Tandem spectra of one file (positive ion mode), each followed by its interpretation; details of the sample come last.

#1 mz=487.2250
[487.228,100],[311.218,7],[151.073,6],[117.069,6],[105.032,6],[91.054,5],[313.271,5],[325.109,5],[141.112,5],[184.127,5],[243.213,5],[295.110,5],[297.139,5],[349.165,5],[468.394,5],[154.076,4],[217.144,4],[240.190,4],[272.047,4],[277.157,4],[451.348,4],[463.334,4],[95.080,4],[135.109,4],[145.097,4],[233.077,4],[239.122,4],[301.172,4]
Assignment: Best ion formula, uncertain: C25H36NaO8+. This ion alone may not settle the call. Elutes at 6.3 min.

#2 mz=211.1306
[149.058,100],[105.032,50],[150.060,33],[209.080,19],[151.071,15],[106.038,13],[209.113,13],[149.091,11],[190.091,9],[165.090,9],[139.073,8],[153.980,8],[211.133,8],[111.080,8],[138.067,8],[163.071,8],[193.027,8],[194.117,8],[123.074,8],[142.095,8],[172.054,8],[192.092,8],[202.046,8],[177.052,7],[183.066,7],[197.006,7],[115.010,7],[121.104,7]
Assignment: Likely formula C12H18O3 ([M+H]+, ion C12H19O3+). This scan alone may not settle the call. Estimated probability 0.87. Elutes at 3.2 min.
Peak assignments: 105.032: C7H5O+ (C5H14O2 lost); 111.080: C7H11O+ (C5H8O2 lost); 139.073: C8H11O2+ (C4H8O lost); 149.058: C9H9O2+ (C3H10O lost); 165.090: C10H13O2+ (C2H6O lost); 211.133: C12H19O3+ precursor

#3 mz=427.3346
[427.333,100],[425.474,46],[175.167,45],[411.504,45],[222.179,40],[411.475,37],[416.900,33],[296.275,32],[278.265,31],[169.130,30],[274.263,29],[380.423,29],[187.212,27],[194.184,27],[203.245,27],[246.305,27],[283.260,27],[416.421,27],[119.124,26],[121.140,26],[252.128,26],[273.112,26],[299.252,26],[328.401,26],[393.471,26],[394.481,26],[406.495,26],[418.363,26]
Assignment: Best ion formula, uncertain: C23H48NaO5+. This ion alone may not settle the call. Elutes at 7.7 min.

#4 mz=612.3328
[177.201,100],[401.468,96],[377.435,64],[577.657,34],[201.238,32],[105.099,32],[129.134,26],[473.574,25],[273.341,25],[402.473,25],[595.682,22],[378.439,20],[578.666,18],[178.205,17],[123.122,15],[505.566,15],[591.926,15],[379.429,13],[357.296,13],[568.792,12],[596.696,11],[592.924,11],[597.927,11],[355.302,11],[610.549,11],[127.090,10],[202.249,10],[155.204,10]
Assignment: Best ion formula, uncertain: C31H50NO11+. This scan alone may not settle the call. Much of the strong signal is not assigned to this ion. Elutes at 9.8 min.

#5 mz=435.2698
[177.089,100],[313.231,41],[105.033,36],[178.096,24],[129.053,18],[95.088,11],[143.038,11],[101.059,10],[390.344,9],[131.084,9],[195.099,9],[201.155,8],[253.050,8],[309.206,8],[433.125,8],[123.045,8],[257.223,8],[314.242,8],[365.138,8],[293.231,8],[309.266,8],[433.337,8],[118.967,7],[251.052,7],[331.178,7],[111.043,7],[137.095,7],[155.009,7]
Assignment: Best ion formula, uncertain: C25H39O6+. This ion alone may not settle the call. Estimated probability 0.68. Elutes at 7.6 min.
Peak assignments: 101.059: C5H9O2+; 105.033: C7H5O+; 111.043: C6H7O2+; 123.045: C7H7O2+; 129.053: C6H9O3+; 131.084: C10H11+; 137.095: C9H13O+; 177.089: C11H13O2+; 195.099: C11H15O3+; 251.052: C12H11O6+ (C13H28 lost); 257.223: C19H29+ (C6H10O6 lost); 293.231: C15H33O5+ (C10H6O lost); 309.206: C18H29O4+ (C7H10O2 lost)

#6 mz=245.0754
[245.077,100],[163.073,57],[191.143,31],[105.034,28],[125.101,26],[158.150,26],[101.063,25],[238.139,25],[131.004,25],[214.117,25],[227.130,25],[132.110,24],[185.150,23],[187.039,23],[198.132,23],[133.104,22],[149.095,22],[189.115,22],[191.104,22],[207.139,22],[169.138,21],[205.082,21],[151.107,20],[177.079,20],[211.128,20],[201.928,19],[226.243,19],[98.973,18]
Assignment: Best ion formula, uncertain: C12H14NaO4+. This ion alone may not settle the call. Elutes at 4.6 min.

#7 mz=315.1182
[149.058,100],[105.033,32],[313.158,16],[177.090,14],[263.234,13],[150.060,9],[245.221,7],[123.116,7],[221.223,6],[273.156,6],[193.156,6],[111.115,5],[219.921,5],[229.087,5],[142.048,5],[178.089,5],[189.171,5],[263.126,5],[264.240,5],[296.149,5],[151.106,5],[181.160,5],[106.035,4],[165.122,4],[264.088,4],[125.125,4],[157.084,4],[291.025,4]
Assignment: Likely Diethylene glycol dibenzoate, O=C(OCCOCCOC(=O)c1ccccc1)c1ccccc1 (C18H18O5, [M+H]+). Estimated probability 0.81. Elutes at 6.2 min.
Peak assignments: 105.033: C7H5O+ benzoyl; 149.058: C9H9O2+ (piece *CCOC(=O)c1ccccc1); 157.084: C8H13O3+ (C10H6O2 lost); 177.090: C11H13O2+ (C7H6O3 lost); 229.087: C14H13O3+ (C4H6O2 lost)
Ranked candidates for C18H18O5 [M+H]+: Diethylene glycol dibenzoate, O=C(OCCOCCOC(=O)c1ccccc1)c1ccccc1 0.81; none of these 0.19

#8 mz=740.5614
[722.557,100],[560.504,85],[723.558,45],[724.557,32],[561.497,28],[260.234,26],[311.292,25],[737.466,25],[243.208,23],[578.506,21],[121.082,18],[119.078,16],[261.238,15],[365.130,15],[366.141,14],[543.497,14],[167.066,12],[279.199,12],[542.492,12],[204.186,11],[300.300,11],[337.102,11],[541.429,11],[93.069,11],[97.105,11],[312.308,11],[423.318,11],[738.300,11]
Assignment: Best ion formula, uncertain: C42H78NO9+. Estimated probability 0.58. Elutes at 8.1 min.
Peak assignments: 93.069: C7H9+; 243.208: C18H27+; 260.234: C18H30N+; 261.238: C15H33O3+; 311.292: C20H39O2+; 542.492: C36H64NO2+ (C6H14O7 lost); 543.497: C33H67O5+ (C9H11NO4 lost); 560.504: C36H66NO3+ (C6H12O6 lost); 561.497: C40H65O+ (C2H13NO8 lost); 578.506: C36H68NO4+ (C6H10O5 lost); 722.557: C42H76NO8+ (H2O lost)

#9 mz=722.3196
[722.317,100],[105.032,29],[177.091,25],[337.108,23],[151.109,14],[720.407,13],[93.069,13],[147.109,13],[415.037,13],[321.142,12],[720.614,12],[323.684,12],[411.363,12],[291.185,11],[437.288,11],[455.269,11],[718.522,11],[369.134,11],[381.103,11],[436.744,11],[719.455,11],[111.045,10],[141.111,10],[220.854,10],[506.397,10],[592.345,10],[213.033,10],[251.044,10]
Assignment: Best ion formula, uncertain: C38H50NaO12+. The selected precursor is its M+1 isotope peak. Estimated probability 0.56. Elutes at 7.3 min.

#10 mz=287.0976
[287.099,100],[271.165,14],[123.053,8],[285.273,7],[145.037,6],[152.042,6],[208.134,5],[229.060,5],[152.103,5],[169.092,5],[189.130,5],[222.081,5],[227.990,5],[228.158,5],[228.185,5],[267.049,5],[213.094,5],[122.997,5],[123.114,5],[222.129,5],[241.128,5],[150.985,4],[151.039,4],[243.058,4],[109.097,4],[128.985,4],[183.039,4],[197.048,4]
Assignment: Composition C13H16N2NaO4+; not identified further. This ion alone may not settle the call. Elutes at 2.1 min.

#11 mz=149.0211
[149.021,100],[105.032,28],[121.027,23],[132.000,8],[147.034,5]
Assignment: Best ion formula, uncertain: C6H6NaO3+. Estimated probability 0.54. Elutes at 6.3 min.
Peak assignments: 105.032: C5H6NaO+ (CO2 lost); 121.027: C5H6NaO2+ (CO lost); 149.021: C6H6NaO3+ precursor
Ranked candidates for C6H6O3 [M+Na]+: Methyl 2-furoate, COC(=O)c1ccco1 0.37; none of these 0.63

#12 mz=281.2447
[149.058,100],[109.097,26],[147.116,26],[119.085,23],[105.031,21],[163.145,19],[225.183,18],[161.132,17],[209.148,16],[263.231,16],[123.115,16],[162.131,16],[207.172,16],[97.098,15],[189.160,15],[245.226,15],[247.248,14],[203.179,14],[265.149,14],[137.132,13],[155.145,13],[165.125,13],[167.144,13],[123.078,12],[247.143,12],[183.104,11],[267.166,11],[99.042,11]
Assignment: Best ion formula, uncertain: C18H33O2+. Elutes at 5.4 min.

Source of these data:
Species: Homo sapiens
MS platform: maXis
Run details: material: skin swab
Title: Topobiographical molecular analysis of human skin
